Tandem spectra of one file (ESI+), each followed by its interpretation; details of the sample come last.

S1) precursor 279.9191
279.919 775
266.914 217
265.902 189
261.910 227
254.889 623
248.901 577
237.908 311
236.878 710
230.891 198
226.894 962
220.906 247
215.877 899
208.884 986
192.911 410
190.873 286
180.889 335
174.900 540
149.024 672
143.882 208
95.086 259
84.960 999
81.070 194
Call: Precursor loses C2H2O to 237.908. The spectrum may be mixed. RT 275 s. Energy setting: 40.

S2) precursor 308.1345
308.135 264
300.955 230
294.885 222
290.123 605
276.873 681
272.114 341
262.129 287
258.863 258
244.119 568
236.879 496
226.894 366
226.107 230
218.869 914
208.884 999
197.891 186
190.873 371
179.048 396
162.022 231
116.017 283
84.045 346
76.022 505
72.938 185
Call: Composition C12H22NO8+; not identified further. A better scan would help confirm this. Much of the strong signal is not assigned to this ion. RT 275 s. Energy setting: 40.

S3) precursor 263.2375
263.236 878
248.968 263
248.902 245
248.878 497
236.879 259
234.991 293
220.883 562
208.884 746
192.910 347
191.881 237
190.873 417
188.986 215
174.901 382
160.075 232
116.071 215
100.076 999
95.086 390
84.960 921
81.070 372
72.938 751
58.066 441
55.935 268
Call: Small ions: 95.086 C7H11+, 81.070 C6H9+, 58.066 C3H8N+. The spectrum may be mixed. RT 275 s. Energy setting: 40.

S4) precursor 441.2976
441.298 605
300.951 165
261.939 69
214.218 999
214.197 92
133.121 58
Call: Ion formula probably C26H42NaO4+. Another ion of the same compound would help confirm this. Much of the strong signal is not assigned to this ion. RT 275 s. Energy setting: 40.

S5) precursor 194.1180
194.118 999 precursor
175.977 26
165.976 27
147.966 48
135.044 773 C8H7O2+ (loss of C3H9N)
134.975 36
107.050 105 C7H7O+ (loss of C4H9NO)
103.940 42
102.948 16
90.948 36
84.960 18
58.066 135 C3H8N+
55.935 33
Call: Ion formula probably C11H16NO2+. This spectrum alone may not be enough to confirm it. Confidence 0.66. RT 276 s. Energy setting: 40.

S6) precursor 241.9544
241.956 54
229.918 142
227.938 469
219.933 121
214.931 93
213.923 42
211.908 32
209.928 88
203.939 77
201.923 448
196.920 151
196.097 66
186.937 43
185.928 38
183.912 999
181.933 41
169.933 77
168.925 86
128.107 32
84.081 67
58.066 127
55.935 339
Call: Reads as inorganic or metal-containing ion. Confidence 0.80. RT 276 s. Energy setting: 40.

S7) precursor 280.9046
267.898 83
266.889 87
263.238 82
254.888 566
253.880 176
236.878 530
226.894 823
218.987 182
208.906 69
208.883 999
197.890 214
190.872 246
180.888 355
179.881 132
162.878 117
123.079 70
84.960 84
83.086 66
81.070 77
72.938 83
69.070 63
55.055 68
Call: Reads as inorganic or metal-containing ion. Confidence 0.80. The spectrum may be mixed. RT 276 s. Energy setting: 40.

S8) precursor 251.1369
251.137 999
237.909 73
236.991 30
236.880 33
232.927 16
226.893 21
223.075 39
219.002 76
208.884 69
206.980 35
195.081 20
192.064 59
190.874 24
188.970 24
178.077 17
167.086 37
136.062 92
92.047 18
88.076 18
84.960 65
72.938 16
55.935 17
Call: Composition C11H20N2NaO3+; not identified further. Another ion of the same compound would help confirm this. RT 276 s. Energy setting: 40.

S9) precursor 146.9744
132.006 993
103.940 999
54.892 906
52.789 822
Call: Reads as inorganic or metal-containing ion. A better scan would help confirm this. Confidence 0.78. The spectrum may be mixed. RT 276 s. Energy setting: 40.

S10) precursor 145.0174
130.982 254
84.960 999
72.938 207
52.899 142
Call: Reads as inorganic or metal-containing ion. Confidence 0.80. The spectrum may be mixed. RT 276 s. Energy setting: 40.

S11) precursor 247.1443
247.144 999 precursor
237.029 55
229.123 62
219.018 87
218.992 187
184.912 72
158.927 49
148.061 102
126.055 65 C6H8NO2+
121.102 56 C9H13+
116.071 55 C5H10NO2+
107.086 66 C8H11+
100.112 95 C6H14N+
100.076 504 C5H10NO+
98.975 65
98.097 55 C6H12N+
98.061 198 C5H8NO+
84.960 164
72.082 244 C4H10N+
70.066 72 C4H8N+
56.966 68
55.935 76
Call: Ion formula probably C14H19N2O2+. Confidence 0.52. The spectrum may be mixed. RT 276 s. Energy setting: 40.

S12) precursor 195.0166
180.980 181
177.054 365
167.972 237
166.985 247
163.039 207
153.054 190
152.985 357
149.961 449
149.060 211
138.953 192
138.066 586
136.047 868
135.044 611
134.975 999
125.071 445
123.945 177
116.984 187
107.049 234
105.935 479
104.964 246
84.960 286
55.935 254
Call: Unassigned. The spectrum may be mixed. RT 277 s. Energy setting: 40.

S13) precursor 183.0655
183.064 335 precursor
168.974 136
168.925 77
155.070 86 C8H11O3+ (loss of CO)
155.035 122 C7H7O4+ (loss of C2H4)
150.962 200
149.961 67
140.046 69
137.060 139 C8H9O2+ (loss of CH2O2)
132.958 61
123.946 108
123.044 270 C7H7O2+ (loss of C2H4O2)
106.936 153
105.935 259
105.034 999 C7H5O+ (loss of C2H6O3)
104.964 109
95.050 236 C6H7O+ (loss of C3H4O3)
90.948 112
72.938 111
69.034 74 C4H5O+
56.936 92
55.935 155
Call: Ion formula probably C9H11O4+. Confidence 0.83. The spectrum may be mixed. RT 277 s. Energy setting: 40.

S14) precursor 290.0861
290.086 263 precursor
175.041 22
174.039 999 C5H5N5NaO+
Call: Ion formula probably C10H13N5NaO4+. Confidence 0.54. RT 277 s. Energy setting: 40.
Candidates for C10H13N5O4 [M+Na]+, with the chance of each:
- 2'-Deoxyguanosine, N=c1nc(O)c2ncn(C3CC(O)C(CO)O3)c2[nH]1 0.41
- other 0.59

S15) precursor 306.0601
306.060 999 precursor
300.969 45
291.901 40
280.827 37
273.893 36
263.906 57
234.992 78
219.868 45
216.981 35
190.013 643 C5H5KN5O+
175.023 76
130.050 37
128.042 34
127.039 108
108.982 33
98.061 60 C5H8NO+
95.085 39 C7H11+
90.978 42
90.948 36
69.070 34 C5H9+
67.055 39 C5H7+
55.935 81
Call: [M+K]+ of C10H13N5O4; probably Adenosine, Nc1ncnc2c1ncn2C1OC(CO)C(O)C1O or a near isomer. Another ion of the same compound would help confirm this. Confidence 0.75. RT 277 s. Energy setting: 40.

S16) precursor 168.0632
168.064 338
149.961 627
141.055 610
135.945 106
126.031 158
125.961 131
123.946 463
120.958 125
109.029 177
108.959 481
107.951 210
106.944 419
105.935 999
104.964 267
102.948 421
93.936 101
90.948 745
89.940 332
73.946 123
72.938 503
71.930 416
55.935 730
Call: Reads as inorganic or metal-containing ion. Confidence 0.80. The spectrum may be mixed. RT 277 s. Energy setting: 40.

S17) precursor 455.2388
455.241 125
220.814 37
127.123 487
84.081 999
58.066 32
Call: Tentative formulas, best first: C22H35N2O8+ 0.72. Top candidate: [M+H]+ of C22H34N2O8. If C22H35N2O8+: fragments: 127.123 C7H15N2+, 84.081 C5H10N+. RT 277 s. Energy setting: 40.

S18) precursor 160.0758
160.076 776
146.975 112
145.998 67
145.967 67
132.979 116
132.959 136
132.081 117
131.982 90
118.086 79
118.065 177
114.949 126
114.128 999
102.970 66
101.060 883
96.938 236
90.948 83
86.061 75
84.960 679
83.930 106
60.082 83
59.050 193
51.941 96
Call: Ion formula probably C10H10NO+. May be an in-source fragment. Much of the strong signal is not assigned to this ion. The spectrum may be mixed. RT 277 s. Energy setting: 40.

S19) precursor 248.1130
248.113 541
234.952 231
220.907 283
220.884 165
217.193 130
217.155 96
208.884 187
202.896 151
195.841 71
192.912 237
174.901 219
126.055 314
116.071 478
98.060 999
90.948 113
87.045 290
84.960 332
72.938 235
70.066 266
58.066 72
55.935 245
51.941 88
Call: Ion formula probably C10H18NO6+. The spectrum may be mixed. RT 278 s. Energy setting: 40.

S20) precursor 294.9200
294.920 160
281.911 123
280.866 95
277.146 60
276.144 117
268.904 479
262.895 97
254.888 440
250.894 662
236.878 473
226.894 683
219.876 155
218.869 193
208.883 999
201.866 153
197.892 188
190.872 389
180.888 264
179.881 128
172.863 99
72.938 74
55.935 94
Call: Reads as inorganic or metal-containing ion. Confidence 0.80. RT 278 s. Energy setting: 40.

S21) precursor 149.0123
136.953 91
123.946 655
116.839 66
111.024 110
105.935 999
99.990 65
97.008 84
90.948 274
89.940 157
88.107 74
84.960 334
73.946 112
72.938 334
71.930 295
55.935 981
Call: Reads as inorganic or metal-containing ion. Confidence 0.80. The spectrum may be mixed. RT 278 s. Energy setting: 40.

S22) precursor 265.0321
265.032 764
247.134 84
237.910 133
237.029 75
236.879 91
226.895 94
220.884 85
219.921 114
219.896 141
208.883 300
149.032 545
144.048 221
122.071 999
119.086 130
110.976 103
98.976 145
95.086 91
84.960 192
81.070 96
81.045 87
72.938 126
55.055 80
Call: Composition C10H10NaO7+; not identified further. Another ion of the same compound would help confirm this. The spectrum may be mixed. RT 278 s. Energy setting: 40.

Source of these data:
Source: Triticum aestivum
Instrument: Thermo Q Exactive HF-X Orbitrap
Material: grain
Extract: 80% methanol
Strain: Zhengmai 7698
Method: positive polarity, C18
Run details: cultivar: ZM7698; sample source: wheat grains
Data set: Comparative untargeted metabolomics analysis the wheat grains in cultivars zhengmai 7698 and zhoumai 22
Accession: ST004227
